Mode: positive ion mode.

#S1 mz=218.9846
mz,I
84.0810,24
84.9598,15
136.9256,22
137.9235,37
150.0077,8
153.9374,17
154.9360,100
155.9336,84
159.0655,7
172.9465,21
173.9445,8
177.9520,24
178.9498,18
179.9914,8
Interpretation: Reads as inorganic or metal-containing ion. Confidence 0.65. Retention time: 23 s.

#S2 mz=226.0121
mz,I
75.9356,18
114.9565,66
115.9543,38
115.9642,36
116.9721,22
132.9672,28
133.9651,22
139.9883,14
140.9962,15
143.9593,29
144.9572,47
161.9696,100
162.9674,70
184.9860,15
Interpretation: Reads as inorganic or metal-containing ion. Confidence 0.80. Retention time: 24 s.

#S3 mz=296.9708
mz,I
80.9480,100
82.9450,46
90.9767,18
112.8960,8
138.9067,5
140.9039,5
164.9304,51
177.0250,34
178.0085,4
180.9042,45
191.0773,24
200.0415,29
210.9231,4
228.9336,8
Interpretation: Reads as inorganic or metal-containing ion. Confidence 0.65. Retention time: 26 s.

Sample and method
Organism: Staphylococcus aureus
Mass spectrometer: Q Exactive
Preparation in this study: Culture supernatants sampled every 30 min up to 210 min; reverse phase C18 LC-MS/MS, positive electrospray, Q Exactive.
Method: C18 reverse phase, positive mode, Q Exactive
Material: culture supernatant
Time: 120 min
Medium: RPMI + 10% LB
Title: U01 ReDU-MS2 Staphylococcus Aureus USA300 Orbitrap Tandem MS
